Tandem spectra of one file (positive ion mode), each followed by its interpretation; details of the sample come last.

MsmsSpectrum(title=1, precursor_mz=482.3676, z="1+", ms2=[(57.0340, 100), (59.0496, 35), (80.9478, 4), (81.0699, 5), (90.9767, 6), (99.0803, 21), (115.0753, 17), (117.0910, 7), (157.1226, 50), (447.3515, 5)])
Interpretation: Likely formula C24H48O8 ([M+NH4]+, ion C24H52NO8+). Likely class: Organooxygen compounds. Confidence 0.88. RT 294 s.
Peak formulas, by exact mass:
157.1226 C9H17O2+
117.0910 C6H13O2+
115.0753 C6H11O2+
99.0803 C6H11O+
81.0699 C6H9+
59.0496 C3H7O+
57.0340 C3H5O+
Structure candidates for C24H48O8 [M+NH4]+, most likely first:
C=CCOCC(C)OCC(C)OCC(C)OCC(C)OCC(C)OCC(C)OCC(C)O (in silico): 22%
other: 78%

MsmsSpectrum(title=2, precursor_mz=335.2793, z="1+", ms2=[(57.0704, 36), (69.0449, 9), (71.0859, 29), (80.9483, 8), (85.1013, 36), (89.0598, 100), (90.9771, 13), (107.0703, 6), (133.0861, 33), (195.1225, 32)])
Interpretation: [M+H]+ of C18H38O5; a weak lead is 2-[2-[2-(2-decoxyethoxy)ethoxy]ethoxy]ethanol, CCCCCCCCCCOCCOCCOCCOCCO or something close to it. Confidence 0.69. RT 309 s.
Peak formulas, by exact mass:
195.1225 C8H19O5+ (loss of C10H20)
107.0703 C4H11O3+
85.1013 C6H13+
71.0859 C5H11+
57.0704 C4H9+
Structure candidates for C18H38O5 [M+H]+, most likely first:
2-[2-[2-(2-decoxyethoxy)ethoxy]ethoxy]ethanol, CCCCCCCCCCOCCOCCOCCOCCO: 69%
other: 31%

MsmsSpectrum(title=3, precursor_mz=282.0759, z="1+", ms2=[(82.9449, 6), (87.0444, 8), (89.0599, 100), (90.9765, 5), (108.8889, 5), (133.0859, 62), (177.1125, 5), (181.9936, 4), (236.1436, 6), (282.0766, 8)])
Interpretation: Small ions: 89.0599 C4H9O2+, 87.0444 C4H7O2+. RT 229 s.

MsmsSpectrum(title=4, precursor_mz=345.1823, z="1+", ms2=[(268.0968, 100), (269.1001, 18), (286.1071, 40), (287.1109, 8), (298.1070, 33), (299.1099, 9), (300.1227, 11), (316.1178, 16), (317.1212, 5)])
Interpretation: Tentative formulas, best first: C19H25N2O4+ (score 0.08, explains 47%). RT 259 s.

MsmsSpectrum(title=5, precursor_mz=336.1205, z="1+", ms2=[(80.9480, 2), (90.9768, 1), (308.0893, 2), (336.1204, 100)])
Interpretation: Best ion formula, uncertain: C18H19NNaO4+. A better scan would help confirm this. RT 291 s.

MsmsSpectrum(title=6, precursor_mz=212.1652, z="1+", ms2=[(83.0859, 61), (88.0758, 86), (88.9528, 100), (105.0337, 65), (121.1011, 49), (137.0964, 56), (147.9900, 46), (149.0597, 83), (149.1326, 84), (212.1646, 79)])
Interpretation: Composition C12H22NO2+; not identified further. Confidence 0.99. RT 204 s.
Peak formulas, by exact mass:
212.1646 precursor
149.1326 C11H17+ (loss of CH5NO2)
137.0964 C9H13O+ (loss of C3H9NO)
121.1011 C9H13+ (loss of C3H9NO2)
105.0337 C7H5O+ (loss of C5H17NO)
88.0758 C4H10NO+ (loss of C8H12O)
83.0859 C6H11+ (loss of C6H11NO2)

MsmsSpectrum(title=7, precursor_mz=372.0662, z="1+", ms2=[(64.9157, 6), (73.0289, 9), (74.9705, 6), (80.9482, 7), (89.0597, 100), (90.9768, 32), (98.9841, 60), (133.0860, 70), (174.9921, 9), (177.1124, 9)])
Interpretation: Small ions: 133.0860 C6H13O3+, 89.0597 C4H9O2+, 73.0289 C3H5O2+. Tentative formulas, best first: C15H19NO6PS+ (score 0.44, explains 79%). RT 277 s.

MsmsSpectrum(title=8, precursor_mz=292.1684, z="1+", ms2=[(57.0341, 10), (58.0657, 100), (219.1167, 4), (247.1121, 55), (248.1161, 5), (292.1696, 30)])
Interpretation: Tentatively Cotriptyline, CN(C)CC(=O)C=C1c2ccccc2CCc2ccccc21 (C20H21NO, [M+H]+). Confidence 0.52. RT 229 s.
Peak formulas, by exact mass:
292.1696 precursor
247.1121 C18H15O+ (loss of C2H7N)
219.1167 C17H15+ (loss of C3H7NO)
58.0657 C3H8N+
57.0341 C3H5O+
Structure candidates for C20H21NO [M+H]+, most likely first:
Cotriptyline, CN(C)CC(=O)C=C1c2ccccc2CCc2ccccc21: 52%
2-(2,5-diphenylfuran-3-yl)-N,N-dimethylethanamine, CN(C)CCc1cc(-c2ccccc2)oc1-c1ccccc1: 24%
other: 24%

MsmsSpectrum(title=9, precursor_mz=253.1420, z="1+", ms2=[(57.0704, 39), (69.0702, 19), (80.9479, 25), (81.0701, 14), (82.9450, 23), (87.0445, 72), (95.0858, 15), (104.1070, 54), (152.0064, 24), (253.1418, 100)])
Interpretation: Best ion formula, uncertain: C12H22NaO4+. The call may need more than this one scan. Confidence 0.70. RT 294 s.
Peak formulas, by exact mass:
253.1418 precursor
95.0858 C7H11+ (loss of C5H11NaO4)
87.0445 C4H7O2+ (loss of C8H15NaO2)
81.0701 C6H9+ (loss of C6H13NaO4)
69.0702 C5H9+ (loss of C7H13NaO4)
57.0704 C4H9+ (loss of C8H13NaO4)

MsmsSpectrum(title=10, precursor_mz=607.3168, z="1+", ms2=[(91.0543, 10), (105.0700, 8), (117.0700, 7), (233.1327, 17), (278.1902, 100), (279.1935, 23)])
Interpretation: Small ions: 117.0700 C9H9+, 105.0700 C8H9+, 91.0543 C7H7+. RT 226 s.

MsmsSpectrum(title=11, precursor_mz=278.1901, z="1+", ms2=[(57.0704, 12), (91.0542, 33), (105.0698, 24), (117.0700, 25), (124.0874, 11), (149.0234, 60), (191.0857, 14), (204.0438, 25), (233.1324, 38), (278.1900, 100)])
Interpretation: Composition C20H24N+; not identified further. Likely class: Dibenzocycloheptenes. Confidence 1.00. RT 307 s.
Peak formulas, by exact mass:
278.1900 precursor
233.1324 C18H17+ (loss of C2H7N)
191.0857 C15H11+ (loss of C5H13N)
117.0700 C9H9+ (loss of C11H15N)
105.0698 C8H9+ (loss of C12H15N)
91.0542 C7H7+ (loss of C13H17N)
57.0704 C4H9+

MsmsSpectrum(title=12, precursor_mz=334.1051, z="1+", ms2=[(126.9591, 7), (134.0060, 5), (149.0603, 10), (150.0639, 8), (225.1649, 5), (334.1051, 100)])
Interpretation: Composition C18H17NNaO4+; not identified further. This ion alone may not settle the call. RT 222 s.

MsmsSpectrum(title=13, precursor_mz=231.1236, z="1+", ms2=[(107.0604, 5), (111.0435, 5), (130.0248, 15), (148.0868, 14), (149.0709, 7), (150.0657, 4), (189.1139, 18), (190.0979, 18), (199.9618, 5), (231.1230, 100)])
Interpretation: Best ion formula, uncertain: C12H15N4O+. The call may need more than this one scan. Confidence 0.84. RT 302 s.
Peak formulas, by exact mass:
231.1230 precursor
190.0979 C10H12N3O+ (loss of C2H3N)
189.1139 C10H13N4+ (loss of C2H2O)
150.0657 C7H8N3O+ (loss of C5H7N)
149.0709 C8H9N2O+ (loss of C4H6N2)
148.0868 C8H10N3+ (loss of C4H5NO)
111.0435 C4H5N3O+•
107.0604 C6H7N2+ (loss of C6H8N2O)

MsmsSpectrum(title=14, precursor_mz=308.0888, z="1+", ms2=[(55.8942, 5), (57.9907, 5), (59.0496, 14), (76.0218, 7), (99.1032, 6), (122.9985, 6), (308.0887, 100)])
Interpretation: Composition C16H15NNaO4+; not identified further. This ion alone may not settle the call. RT 254 s.

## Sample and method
Organism: Mus musculus
Instrument: Q Exactive
Run type: standard
Method: C18 UHPLC, Q Exactive, positive mode
Strain: C57BL/6N
Material: feces
Title: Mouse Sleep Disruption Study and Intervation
Tags: Sleep Disruption
